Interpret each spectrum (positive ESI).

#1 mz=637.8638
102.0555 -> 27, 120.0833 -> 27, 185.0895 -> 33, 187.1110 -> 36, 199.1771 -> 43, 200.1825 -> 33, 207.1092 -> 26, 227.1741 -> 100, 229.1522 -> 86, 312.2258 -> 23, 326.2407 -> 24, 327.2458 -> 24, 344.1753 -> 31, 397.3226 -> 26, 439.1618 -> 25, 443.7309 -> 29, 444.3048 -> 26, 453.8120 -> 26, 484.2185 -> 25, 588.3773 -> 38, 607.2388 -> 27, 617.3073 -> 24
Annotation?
Small ions: 102.0555 C4H8NO2+. Observed at 4.1 min.

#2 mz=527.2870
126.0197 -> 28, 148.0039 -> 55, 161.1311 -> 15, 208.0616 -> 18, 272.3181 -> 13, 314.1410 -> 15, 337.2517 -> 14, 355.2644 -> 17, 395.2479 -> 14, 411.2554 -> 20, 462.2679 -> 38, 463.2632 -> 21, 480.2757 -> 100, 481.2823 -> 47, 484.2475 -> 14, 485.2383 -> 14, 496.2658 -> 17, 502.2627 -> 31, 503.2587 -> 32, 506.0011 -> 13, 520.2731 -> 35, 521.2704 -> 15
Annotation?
Precursor loses CH2O2 to 481.2823. Observed at 4.4 min.

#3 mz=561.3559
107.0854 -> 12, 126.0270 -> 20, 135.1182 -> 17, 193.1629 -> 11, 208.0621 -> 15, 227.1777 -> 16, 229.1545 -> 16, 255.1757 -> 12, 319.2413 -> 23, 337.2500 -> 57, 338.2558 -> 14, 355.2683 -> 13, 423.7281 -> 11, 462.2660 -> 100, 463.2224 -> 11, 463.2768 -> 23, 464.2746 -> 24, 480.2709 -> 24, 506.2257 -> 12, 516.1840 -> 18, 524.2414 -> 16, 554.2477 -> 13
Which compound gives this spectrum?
Best ion formula, uncertain: C28H53N2O7S+. Likely class: Steroids and steroid derivatives. Estimated probability 0.62. Observed at 4.7 min.
Candidates for C28H49NO7S [M+NH4]+, with the chance of each: 0.38 CCC1C(O)C2C3CCC(C(C)CCC(=O)NCCS(=O)(=O)O)C3(C)CC(O)C2C2(C)CCC(O)CC12; 0.05 CC(CC(C)C1CCC2C3C(O)C(C)C4CC(O)CCC4(C)C3CC(O)C12C)C(=O)NCCS(=O)(=O)O; 0.04 CC(CCC(=O)NC(C)(C)CS(=O)(=O)O)C1CCC2C3C(O)CC4CC(O)CCC4(C)C3CC(O)C12C; 0.53 other
Peaks: 107.0854 C8H11+; 208.0621 C13H8N2O+•; 229.1545 C11H21N2O3+; 255.1757 C18H23O+; 319.2413 C16H35N2O2S+; 355.2683 C21H39O2S+; 462.2660 C26H40NO4S+ loss of C2H13NO3; 463.2768 C26H41NO4S+•

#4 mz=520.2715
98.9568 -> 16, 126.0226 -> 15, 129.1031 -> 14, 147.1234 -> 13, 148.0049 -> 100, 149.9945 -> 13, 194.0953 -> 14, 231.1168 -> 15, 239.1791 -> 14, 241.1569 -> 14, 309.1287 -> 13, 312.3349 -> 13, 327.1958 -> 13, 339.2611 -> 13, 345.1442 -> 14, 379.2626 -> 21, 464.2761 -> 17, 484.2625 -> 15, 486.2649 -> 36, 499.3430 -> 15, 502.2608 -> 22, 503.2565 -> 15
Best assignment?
Precursor loses H2O to 502.2608. Small ions: 147.1234 C5H15N4O+, 129.1031 C6H13N2O+. Observed at 4.9 min.

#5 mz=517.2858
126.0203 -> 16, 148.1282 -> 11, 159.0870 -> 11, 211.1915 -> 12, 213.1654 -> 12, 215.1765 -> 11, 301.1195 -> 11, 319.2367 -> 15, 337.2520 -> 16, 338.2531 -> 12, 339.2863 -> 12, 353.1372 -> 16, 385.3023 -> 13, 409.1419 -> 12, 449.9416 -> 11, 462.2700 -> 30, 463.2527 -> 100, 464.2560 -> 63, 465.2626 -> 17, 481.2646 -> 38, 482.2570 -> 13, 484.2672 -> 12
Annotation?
Precursor loses 2 H2O to 481.2646, 3 H2O to 463.2527. Observed at 5.1 min.

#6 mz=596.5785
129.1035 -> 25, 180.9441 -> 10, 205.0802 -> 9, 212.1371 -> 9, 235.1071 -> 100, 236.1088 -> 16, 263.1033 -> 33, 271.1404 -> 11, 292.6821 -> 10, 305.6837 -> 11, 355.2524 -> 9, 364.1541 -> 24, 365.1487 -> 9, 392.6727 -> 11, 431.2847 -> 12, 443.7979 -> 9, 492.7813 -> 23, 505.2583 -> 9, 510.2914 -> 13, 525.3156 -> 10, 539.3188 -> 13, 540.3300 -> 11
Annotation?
Unknown. Observed at 5.1 min.

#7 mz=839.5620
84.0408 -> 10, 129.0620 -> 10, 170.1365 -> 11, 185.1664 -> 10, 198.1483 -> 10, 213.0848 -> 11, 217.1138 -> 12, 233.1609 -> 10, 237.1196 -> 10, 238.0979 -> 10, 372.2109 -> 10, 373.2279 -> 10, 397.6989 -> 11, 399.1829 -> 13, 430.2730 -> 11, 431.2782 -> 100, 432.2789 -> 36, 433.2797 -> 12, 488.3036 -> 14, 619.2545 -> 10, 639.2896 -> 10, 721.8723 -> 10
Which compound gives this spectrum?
Best ion formula, uncertain: C48H80NaO10+. Estimated probability 0.83. Observed at 5.1 min.
Peaks: 430.2730 C26H38O5+•

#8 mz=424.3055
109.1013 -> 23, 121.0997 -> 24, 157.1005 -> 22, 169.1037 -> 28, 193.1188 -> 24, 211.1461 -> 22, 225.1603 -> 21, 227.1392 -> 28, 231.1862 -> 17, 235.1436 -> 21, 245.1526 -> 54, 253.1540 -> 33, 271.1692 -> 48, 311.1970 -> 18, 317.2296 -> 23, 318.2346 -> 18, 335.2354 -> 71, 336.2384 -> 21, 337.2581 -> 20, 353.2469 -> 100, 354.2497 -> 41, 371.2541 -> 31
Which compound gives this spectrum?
Tentatively 7-Ketodeoxycholic acid, CC(CCC(=O)O)C1CCC2C3C(=O)CC4CC(O)CCC4(C)C3CC(O)C12C or a related isomer (C24H38O5, [M+NH4]+). Some main peaks are unassigned, so the spectrum may be mixed. Observed at 5.2 min.

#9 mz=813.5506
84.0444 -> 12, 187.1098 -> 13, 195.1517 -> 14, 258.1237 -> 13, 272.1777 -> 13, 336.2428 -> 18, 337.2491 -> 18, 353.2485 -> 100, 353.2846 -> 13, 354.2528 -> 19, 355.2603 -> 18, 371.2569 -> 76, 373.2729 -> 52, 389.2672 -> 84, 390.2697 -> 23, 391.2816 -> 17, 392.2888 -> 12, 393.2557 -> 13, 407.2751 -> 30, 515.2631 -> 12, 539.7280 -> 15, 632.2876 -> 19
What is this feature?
Best ion formula, uncertain: C48H77O10+. Estimated probability 0.87. Observed at 5.3 min.
Peaks: 258.1237 C16H18O3+•; 272.1777 C18H24O2+•; 336.2428 C24H32O+•; 353.2485 C24H33O2+; 353.2846 C25H37O+; 371.2569 C24H35O3+; 373.2729 C24H37O3+; 389.2672 C24H37O4+; 393.2557 C30H33+; 407.2751 C31H35+; 515.2631 C29H39O8+

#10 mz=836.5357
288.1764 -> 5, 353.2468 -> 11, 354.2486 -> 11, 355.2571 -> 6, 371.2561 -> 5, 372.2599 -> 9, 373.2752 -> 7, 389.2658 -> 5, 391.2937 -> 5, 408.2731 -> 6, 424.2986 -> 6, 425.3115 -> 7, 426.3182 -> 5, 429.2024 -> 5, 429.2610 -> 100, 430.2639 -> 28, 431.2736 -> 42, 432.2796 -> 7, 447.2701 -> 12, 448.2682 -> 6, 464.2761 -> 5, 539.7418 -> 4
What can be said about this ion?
Best ion formula, uncertain: C48H76NaO10+. The selected precursor is its M+1 isotope peak. Estimated probability 0.56. Observed at 5.3 min.

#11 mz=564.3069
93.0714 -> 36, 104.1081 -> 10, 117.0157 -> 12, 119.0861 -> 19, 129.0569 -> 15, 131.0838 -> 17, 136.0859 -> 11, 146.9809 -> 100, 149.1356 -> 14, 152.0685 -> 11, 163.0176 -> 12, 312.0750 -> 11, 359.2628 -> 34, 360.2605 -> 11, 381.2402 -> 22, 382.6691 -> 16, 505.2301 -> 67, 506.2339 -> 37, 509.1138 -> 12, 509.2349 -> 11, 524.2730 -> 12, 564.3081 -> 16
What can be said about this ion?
A weak lead: LPC 20:5, C28H48NO7P, [M+Na]+. Estimated probability 0.69. Observed at 6.2 min.
Peaks: 117.0157 C2H6NaO4+; 119.0861 C9H11+; 129.0569 C9H7N+•; 146.9809 C2H5NaO4P+; 152.0685 C6H11NNaO2+; 359.2628 C26H33N+•; 505.2301 C25H39NaO7P+ loss of C3H9N; 524.2730 C25H44NNaO7P+ loss of C3H4; 564.3081 C28H48NNaO7P+ (precursor)

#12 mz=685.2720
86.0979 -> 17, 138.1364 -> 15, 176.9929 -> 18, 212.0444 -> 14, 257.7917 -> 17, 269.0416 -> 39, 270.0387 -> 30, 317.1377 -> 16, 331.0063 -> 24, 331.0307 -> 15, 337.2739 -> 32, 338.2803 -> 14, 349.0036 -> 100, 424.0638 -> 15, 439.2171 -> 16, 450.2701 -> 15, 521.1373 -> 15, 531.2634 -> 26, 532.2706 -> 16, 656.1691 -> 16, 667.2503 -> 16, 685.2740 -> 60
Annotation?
Unknown. Observed at 6.4 min.

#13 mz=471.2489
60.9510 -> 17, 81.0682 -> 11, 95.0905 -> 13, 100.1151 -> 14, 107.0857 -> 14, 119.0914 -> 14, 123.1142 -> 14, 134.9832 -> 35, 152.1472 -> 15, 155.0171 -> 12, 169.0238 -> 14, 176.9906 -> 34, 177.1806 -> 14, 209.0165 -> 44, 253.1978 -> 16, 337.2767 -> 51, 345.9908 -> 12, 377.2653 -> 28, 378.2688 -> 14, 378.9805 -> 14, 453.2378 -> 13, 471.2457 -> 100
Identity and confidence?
Best ion formula, uncertain: C22H41NaO7P+. This ion alone may not settle the call. Observed at 7.2 min.

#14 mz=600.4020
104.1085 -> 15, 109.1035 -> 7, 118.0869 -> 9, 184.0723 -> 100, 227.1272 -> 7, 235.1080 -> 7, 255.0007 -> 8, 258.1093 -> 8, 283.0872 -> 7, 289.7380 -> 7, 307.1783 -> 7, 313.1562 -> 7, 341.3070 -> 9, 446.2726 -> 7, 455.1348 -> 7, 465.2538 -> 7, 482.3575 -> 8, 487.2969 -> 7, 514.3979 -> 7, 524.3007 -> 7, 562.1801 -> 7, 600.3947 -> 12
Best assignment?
Ion C32H59NO7P+, likely [M+H]+ of C32H58NO7P; structure open. Likely class: Glycerophospholipids. Estimated probability 0.73. Observed at 7.6 min.
Peaks: 118.0869 C5H12NO2+; 184.0723 C5H15NO4P+; 227.1272 C12H19O4+; 235.1080 C10H20O4P+; 258.1093 C8H21NO6P+; 313.1562 C16H26O4P+; 487.2969 C29H44O4P+ loss of C3H15NO3

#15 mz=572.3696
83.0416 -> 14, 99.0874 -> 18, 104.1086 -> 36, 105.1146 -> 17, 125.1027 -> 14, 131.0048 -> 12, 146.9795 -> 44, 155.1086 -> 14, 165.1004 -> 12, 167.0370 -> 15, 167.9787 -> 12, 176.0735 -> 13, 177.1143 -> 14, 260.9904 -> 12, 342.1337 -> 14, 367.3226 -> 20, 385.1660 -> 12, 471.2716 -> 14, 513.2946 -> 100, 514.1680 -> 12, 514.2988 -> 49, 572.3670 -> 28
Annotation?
A weak lead: LPC 20:1, C28H56NO7P, [M+Na]+. Observed at 7.6 min.

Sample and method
Sample origin: Mus musculus
Mass spectrometer: maXis
Method: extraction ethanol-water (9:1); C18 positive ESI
Extract: ethanol-water (9:1)
Health: healthy
Sex: female
Genotype: specific pathogen free
Dataset: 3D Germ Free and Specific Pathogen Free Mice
